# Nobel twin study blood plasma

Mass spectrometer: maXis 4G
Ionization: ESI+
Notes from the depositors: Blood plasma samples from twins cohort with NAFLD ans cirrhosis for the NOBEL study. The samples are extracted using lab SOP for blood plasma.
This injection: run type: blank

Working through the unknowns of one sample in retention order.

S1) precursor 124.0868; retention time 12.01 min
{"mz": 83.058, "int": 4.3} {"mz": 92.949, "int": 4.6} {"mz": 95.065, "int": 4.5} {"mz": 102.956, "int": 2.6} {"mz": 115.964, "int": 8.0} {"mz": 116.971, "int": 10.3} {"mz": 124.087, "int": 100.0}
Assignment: Composition C6H10N3+; not identified further. A better scan would help confirm this.

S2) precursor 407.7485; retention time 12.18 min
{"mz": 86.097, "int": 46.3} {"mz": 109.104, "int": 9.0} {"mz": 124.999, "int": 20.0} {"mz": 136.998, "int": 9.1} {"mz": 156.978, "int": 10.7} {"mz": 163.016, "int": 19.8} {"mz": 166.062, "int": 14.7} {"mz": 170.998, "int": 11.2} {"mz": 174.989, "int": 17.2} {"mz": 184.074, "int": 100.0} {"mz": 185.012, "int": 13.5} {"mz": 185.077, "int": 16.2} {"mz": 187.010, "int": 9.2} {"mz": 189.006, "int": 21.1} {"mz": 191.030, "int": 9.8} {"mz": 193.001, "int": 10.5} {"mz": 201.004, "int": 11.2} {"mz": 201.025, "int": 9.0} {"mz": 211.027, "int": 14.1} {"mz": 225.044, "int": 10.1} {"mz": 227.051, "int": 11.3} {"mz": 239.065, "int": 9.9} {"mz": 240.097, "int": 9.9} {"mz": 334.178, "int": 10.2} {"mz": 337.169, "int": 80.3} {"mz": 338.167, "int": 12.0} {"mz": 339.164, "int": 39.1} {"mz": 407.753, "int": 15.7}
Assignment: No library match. Formula: undetermined.

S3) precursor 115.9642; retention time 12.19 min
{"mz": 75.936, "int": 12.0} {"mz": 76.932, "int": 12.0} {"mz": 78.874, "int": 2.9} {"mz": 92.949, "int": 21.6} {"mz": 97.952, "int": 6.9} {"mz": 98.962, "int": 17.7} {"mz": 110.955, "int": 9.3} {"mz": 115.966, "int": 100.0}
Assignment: Likely inorganic or metal-containing ion.

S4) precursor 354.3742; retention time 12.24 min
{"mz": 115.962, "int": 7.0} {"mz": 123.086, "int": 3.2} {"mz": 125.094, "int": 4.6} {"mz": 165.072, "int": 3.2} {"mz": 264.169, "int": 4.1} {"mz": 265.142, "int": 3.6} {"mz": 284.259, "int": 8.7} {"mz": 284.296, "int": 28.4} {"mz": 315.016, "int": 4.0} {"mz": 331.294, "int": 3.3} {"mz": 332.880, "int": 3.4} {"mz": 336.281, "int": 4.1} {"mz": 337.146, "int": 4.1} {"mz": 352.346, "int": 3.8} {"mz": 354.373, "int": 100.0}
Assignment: Composition C23H48NO+; not identified further. A better scan would help confirm this.

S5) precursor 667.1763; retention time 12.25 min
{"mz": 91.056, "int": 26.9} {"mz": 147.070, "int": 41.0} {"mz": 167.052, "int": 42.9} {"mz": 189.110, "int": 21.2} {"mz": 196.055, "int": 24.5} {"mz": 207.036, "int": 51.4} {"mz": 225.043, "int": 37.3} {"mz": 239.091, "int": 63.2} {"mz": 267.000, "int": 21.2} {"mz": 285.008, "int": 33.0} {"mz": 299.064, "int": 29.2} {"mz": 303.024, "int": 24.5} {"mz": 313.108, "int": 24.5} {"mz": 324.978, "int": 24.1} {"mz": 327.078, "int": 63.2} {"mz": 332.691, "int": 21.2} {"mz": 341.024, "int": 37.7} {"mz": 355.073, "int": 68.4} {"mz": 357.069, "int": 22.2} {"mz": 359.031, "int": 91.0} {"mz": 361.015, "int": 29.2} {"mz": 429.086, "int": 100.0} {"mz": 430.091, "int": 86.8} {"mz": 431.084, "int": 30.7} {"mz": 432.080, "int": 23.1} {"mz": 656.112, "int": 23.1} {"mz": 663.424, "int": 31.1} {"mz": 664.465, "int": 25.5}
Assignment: Likely siloxane background ion. A better scan would help confirm this.

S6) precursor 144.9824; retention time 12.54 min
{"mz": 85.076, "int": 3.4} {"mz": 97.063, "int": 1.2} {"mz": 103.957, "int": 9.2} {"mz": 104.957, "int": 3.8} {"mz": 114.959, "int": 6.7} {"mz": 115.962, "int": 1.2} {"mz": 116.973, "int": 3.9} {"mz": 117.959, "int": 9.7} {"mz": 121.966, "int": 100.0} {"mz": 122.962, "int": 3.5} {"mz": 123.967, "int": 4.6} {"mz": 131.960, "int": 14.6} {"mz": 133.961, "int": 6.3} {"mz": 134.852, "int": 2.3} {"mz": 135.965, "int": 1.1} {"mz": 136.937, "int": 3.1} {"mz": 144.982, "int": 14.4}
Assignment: Likely inorganic or metal-containing ion.

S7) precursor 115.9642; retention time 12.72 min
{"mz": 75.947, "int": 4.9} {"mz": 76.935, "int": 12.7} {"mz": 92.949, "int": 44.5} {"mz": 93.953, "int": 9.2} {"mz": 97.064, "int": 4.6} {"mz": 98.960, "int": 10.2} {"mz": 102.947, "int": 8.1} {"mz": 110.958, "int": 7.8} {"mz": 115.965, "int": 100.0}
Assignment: Likely inorganic or metal-containing ion.

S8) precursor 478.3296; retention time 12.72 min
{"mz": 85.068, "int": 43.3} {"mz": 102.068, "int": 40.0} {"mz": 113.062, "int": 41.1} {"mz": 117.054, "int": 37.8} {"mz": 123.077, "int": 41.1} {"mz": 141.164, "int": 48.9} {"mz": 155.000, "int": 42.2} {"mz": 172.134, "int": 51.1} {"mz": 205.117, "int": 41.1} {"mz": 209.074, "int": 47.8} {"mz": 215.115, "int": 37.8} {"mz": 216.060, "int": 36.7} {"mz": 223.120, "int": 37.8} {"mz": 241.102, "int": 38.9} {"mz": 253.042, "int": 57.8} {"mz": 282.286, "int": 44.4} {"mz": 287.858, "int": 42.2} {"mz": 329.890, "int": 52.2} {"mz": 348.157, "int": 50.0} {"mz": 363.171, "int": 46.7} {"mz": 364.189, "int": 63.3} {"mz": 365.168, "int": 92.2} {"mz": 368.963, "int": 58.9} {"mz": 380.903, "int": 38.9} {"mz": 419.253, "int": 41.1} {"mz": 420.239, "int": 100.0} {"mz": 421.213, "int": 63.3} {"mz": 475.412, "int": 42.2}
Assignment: Best ion formula, uncertain: C24H49NO6P+. A better scan would help confirm this.
